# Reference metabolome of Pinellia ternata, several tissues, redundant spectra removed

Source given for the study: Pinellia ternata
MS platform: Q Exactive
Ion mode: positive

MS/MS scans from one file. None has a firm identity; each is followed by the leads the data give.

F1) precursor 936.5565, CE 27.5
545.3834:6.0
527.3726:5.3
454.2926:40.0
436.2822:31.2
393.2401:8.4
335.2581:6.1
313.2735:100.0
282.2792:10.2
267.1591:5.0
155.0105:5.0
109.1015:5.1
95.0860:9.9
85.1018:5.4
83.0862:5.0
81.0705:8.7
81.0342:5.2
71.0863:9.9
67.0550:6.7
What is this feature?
By mass alone: 109.1015 C8H13+, 95.0860 C7H11+, 85.1018 C6H13+, 81.0705 C6H9+.

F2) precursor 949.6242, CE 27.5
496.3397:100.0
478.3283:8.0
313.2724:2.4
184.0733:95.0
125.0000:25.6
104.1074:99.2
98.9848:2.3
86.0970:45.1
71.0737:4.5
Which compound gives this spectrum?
By mass alone: 104.1074 C5H14NO+, 86.0970 C5H12N+.

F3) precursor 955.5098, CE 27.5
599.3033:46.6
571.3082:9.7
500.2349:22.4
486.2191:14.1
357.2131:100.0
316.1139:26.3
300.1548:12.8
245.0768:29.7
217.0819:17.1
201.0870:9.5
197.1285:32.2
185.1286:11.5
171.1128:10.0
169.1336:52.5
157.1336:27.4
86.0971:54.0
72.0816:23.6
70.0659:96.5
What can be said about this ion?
By mass alone: 171.1128 C8H15N2O2+, 169.1336 C9H17N2O+, 157.1336 C8H17N2O+, 86.0971 C5H12N+.

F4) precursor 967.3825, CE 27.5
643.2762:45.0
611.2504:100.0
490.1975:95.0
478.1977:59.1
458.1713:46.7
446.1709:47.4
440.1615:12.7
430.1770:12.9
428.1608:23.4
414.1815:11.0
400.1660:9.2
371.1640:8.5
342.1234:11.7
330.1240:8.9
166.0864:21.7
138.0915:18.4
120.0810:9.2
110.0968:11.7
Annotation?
Precursor loses C12H20O10 to 643.2762. By mass alone: 138.0915 C8H12NO+, 120.0810 C8H10N+, 110.0968 C7H12N+.

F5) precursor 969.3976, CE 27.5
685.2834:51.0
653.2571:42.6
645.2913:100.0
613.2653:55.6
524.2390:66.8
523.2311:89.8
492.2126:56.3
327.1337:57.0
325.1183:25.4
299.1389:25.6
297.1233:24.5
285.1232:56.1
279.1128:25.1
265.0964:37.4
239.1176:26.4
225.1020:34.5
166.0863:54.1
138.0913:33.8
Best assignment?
Precursor loses C12H20O10 to 645.2913. By mass alone: 138.0913 C8H12NO+.

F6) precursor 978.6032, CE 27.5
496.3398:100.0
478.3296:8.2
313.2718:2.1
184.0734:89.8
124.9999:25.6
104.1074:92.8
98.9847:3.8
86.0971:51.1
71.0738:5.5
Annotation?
By mass alone: 104.1074 C5H14NO+, 86.0971 C5H12N+.

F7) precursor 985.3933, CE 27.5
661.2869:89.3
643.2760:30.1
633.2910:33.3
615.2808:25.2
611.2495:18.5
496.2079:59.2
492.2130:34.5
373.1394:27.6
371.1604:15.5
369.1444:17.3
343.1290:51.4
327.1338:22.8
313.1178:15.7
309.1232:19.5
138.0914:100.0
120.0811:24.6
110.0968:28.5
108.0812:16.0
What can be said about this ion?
Precursor loses C12H20O10 to 661.2869. By mass alone: 138.0914 C8H12NO+, 120.0811 C8H10N+, 110.0968 C7H12N+, 108.0812 C7H10N+.

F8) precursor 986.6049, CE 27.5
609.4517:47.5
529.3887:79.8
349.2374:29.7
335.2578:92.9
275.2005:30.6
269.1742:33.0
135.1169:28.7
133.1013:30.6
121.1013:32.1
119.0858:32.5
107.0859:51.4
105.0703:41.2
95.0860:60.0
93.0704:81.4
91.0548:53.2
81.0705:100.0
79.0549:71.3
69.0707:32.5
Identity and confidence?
By mass alone: 135.1169 C10H15+, 133.1013 C10H13+, 121.1013 C9H13+, 119.0858 C9H11+, 107.0859 C8H11+, 105.0703 C8H9+, 95.0860 C7H11+, 93.0704 C7H9+, 91.0548 C7H7+, 81.0705 C6H9+, 79.0549 C6H7+.

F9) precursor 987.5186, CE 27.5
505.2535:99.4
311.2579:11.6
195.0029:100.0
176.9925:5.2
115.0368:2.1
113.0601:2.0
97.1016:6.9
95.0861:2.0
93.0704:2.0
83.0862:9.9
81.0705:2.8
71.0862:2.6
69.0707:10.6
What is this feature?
Tentative composition C44H86NaO18P2+. Confidence 0.83.
Peak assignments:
69.0707 = C5H9+
83.0862 = C6H11+
97.1016 = C7H13+
176.9925 = C3H7NaO5P+
195.0029 = C3H9NaO6P+
311.2579 = C19H35O3+

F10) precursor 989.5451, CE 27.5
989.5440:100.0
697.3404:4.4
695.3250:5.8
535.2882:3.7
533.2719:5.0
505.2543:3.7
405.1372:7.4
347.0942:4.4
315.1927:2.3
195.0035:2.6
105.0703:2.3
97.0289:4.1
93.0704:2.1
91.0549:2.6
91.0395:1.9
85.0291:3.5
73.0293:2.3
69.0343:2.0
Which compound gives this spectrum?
By mass alone: 105.0703 C8H9+, 97.0289 C5H5O2+, 93.0704 C7H9+, 91.0395 C3H7O3+.

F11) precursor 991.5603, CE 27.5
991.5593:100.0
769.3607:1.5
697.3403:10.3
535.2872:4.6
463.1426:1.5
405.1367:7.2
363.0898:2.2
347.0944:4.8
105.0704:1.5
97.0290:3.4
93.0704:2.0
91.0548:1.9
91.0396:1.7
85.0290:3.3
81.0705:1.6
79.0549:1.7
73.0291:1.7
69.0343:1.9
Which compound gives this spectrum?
Tentative composition C51H84NaO17+. Confidence 0.56.
Peak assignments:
69.0343 = C4H5O+
73.0291 = C3H5O2+
79.0549 = C6H7+
81.0705 = C6H9+
85.0290 = C4H5O2+
91.0396 = C3H7O3+
91.0548 = C7H7+
93.0704 = C7H9+
97.0290 = C5H5O2+
105.0704 = C8H9+
347.0944 = C12H20NaO10+
363.0898 = C12H20NaO11+
405.1367 = C15H26NaO11+
463.1426 = C17H28NaO13+
697.3403 = C33H54NaO14+
769.3607 = C36H58NaO16+
991.5593 = C51H84NaO17+ (precursor)

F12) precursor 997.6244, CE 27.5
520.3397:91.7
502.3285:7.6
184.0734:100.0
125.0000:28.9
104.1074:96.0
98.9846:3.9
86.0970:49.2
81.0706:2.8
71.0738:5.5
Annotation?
By mass alone: 104.1074 C5H14NO+, 86.0970 C5H12N+.
